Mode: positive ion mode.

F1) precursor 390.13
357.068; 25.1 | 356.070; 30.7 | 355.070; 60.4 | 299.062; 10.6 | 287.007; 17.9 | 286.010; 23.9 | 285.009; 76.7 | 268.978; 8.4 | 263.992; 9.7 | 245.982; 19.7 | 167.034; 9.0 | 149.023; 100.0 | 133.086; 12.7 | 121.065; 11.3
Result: Fragments with one fitting formula: 121.065 C8H9O+. Elutes at 1191 s.

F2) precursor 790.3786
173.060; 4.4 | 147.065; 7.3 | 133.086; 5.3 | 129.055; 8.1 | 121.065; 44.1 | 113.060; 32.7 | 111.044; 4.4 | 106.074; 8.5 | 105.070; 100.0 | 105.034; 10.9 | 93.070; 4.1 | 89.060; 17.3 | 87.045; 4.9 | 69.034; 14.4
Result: Fragments with one fitting formula: 129.055 C6H9O3+, 121.065 C8H9O+, 113.060 C6H9O2+, 105.070 C8H9+, 89.060 C4H9O2+, 69.034 C4H5O+. Elutes at 1192 s.

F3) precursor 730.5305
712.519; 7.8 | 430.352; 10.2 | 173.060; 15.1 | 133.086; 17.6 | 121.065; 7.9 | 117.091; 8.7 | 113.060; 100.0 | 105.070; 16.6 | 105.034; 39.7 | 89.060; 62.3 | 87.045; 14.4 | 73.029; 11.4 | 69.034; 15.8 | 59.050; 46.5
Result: Fragments with one fitting formula: 121.065 C8H9O+, 117.091 C6H13O2+, 113.060 C6H9O2+, 105.070 C8H9+, 89.060 C4H9O2+, 87.045 C4H7O2+, 73.029 C3H5O2+, 69.034 C4H5O+, 59.050 C3H7O+. Elutes at 1192 s.

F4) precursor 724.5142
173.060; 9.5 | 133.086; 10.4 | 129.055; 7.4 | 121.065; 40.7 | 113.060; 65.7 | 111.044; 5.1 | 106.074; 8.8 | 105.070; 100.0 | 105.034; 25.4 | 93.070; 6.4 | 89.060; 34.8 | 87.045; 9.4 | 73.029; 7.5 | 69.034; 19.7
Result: Fragments with one fitting formula: 133.086 C6H13O3+, 129.055 C6H9O3+, 121.065 C8H9O+, 113.060 C6H9O2+, 111.044 C6H7O2+, 105.070 C8H9+, 93.070 C7H9+, 89.060 C4H9O2+, 87.045 C4H7O2+, 73.029 C3H5O2+, 69.034 C4H5O+. Elutes at 1191 s.

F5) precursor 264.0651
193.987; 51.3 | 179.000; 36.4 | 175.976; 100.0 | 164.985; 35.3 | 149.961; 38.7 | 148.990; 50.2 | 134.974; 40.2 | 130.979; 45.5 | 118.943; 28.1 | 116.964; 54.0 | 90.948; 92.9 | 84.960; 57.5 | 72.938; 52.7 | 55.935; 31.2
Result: Likely iron adduct ion: FeC10H19NO2Na+. Confidence 0.86. Elutes at 1193 s.

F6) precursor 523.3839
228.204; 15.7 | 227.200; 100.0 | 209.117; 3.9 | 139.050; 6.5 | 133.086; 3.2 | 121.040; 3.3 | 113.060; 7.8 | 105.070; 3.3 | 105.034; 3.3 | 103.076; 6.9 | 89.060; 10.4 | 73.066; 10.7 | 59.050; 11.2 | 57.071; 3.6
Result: Fragments with one fitting formula: 139.050 C6H7N2O2+, 113.060 C6H9O2+, 103.076 C5H11O2+, 89.060 C4H9O2+, 73.066 C4H9O+, 59.050 C3H7O+. Elutes at 1192 s.

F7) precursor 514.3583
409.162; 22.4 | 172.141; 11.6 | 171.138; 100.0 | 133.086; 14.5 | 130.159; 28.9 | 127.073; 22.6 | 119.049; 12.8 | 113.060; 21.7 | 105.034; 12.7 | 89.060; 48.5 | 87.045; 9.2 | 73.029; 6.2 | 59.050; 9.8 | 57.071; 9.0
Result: Fragments with one fitting formula: 133.086 C6H13O3+, 130.159 C8H20N+, 113.060 C6H9O2+, 89.060 C4H9O2+, 87.045 C4H7O2+, 73.029 C3H5O2+, 59.050 C3H7O+, 57.071 C4H9+. Elutes at 1191 s.

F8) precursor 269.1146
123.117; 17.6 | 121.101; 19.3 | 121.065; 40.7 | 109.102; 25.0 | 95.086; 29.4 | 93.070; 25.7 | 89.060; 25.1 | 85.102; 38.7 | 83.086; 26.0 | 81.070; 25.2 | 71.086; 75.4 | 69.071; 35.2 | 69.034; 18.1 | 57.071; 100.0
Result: Fragments with one fitting formula: 123.117 C9H15+, 121.101 C9H13+, 121.065 C8H9O+, 109.102 C8H13+, 95.086 C7H11+, 93.070 C7H9+, 89.060 C4H9O2+, 85.102 C6H13+, 83.086 C6H11+, 81.070 C6H9+, 71.086 C5H11+, 69.071 C5H9+, 69.034 C4H5O+, 57.071 C4H9+. Elutes at 1192 s.

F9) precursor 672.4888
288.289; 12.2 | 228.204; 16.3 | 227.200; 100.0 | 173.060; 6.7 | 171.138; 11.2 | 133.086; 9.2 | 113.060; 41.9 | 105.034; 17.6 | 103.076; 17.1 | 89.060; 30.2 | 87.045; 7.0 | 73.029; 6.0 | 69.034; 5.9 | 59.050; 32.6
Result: Fragments with one fitting formula: 133.086 C6H13O3+, 113.060 C6H9O2+, 103.076 C5H11O2+, 89.060 C4H9O2+, 87.045 C4H7O2+, 73.029 C3H5O2+, 69.034 C4H5O+, 59.050 C3H7O+. Elutes at 1193 s.

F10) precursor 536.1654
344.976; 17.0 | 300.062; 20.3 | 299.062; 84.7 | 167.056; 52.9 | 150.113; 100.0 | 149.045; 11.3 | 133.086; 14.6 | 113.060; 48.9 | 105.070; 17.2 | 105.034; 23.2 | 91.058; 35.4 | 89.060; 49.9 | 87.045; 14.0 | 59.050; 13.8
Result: Fragments with one fitting formula: 150.113 C6H16NO3+, 149.045 C5H9O5+, 133.086 C6H13O3+, 113.060 C6H9O2+, 105.070 C8H9+, 89.060 C4H9O2+, 87.045 C4H7O2+, 59.050 C3H7O+. Elutes at 1191 s.

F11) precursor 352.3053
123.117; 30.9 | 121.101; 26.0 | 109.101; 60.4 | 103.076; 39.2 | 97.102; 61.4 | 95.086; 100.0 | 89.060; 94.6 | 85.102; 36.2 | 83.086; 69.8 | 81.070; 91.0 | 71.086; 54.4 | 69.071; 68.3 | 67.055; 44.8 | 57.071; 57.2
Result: Fragments with one fitting formula: 123.117 C9H15+, 121.101 C9H13+, 109.101 C8H13+, 103.076 C5H11O2+, 97.102 C7H13+, 95.086 C7H11+, 89.060 C4H9O2+, 85.102 C6H13+, 83.086 C6H11+, 81.070 C6H9+, 71.086 C5H11+, 69.071 C5H9+, 67.055 C5H7+, 57.071 C4H9+. Elutes at 1194 s.

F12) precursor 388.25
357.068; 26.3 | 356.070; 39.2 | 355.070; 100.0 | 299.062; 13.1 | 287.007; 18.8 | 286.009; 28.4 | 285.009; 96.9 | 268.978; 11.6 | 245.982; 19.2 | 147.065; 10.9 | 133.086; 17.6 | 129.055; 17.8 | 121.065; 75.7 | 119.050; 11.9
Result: Reads as siloxane background ion. Confidence 0.95. Elutes at 1191 s.

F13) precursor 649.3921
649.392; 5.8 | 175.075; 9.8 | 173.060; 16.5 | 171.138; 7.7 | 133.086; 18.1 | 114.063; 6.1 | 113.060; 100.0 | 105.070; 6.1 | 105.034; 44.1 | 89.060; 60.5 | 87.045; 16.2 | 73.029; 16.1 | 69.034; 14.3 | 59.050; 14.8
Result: Fragments with one fitting formula: 113.060 C6H9O2+, 105.070 C8H9+, 89.060 C4H9O2+, 87.045 C4H7O2+, 73.029 C3H5O2+, 69.034 C4H5O+, 59.050 C3H7O+. Elutes at 1191 s.

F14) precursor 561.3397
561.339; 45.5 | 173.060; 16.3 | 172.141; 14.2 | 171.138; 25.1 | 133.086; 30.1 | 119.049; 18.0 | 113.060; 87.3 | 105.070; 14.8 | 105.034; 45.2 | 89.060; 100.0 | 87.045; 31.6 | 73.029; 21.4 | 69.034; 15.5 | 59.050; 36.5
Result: Fragments with one fitting formula: 133.086 C6H13O3+, 113.060 C6H9O2+, 105.070 C8H9+, 89.060 C4H9O2+, 87.045 C4H7O2+, 73.029 C3H5O2+, 69.034 C4H5O+, 59.050 C3H7O+. Elutes at 1194 s.

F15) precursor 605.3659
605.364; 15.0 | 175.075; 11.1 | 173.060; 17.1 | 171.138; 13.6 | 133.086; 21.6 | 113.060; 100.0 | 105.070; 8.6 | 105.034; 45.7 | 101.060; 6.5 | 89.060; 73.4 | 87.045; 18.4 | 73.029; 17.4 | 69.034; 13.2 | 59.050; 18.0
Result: Fragments with one fitting formula: 113.060 C6H9O2+, 105.070 C8H9+, 101.060 C5H9O2+, 89.060 C4H9O2+, 87.045 C4H7O2+, 73.029 C3H5O2+, 69.034 C4H5O+, 59.050 C3H7O+. Elutes at 1193 s.

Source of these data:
Sample origin: Theonella swinhoei
Instrument: Q Exactive
Preparation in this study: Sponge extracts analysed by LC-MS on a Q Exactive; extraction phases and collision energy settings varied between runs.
Dataset: Theonella swinhoei (white chemotype)
MassIVE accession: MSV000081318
